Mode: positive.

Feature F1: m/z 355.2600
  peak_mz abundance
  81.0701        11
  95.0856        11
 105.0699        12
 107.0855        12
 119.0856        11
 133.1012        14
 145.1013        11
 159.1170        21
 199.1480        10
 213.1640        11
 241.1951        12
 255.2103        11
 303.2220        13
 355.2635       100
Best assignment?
Small ions: 159.1170 C12H15+, 145.1013 C11H13+, 133.1012 C10H13+, 119.0856 C9H11+, 107.0855 C8H11+, 105.0699 C8H9+, 95.0856 C7H11+, 81.0701 C6H9+. Retention 312 s.

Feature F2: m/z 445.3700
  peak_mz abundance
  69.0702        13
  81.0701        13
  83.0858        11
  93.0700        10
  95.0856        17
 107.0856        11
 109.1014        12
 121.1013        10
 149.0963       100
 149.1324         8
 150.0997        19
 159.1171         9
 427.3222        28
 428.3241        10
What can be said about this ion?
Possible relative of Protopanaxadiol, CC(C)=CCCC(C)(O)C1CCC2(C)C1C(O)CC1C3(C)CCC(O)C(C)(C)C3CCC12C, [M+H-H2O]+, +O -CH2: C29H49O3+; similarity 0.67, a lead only. Formula candidates: C29H49O3+ 0.19. Small ions: 159.1171 C12H15+, 149.1324 C11H17+, 121.1013 C9H13+, 109.1014 C8H13+, 107.0856 C8H11+, 95.0856 C7H11+, 93.0700 C7H9+, 83.0858 C6H11+, 81.0701 C6H9+, 69.0702 C5H9+. Retention 307 s.

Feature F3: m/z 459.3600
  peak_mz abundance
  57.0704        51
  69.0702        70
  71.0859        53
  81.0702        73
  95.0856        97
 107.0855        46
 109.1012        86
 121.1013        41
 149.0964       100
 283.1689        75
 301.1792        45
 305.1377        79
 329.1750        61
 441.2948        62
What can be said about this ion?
Formula candidates: C33H47O+ 0.12. Small ions: 121.1013 C9H13+, 109.1012 C8H13+, 107.0855 C8H11+, 95.0856 C7H11+, 81.0702 C6H9+, 71.0859 C5H11+, 69.0702 C5H9+, 57.0704 C4H9+. Retention 306 s.

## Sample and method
Source: Rattus norvegicus
Instrument: Q Exactive
Sample: material: feces
Study: ONR RatStudy
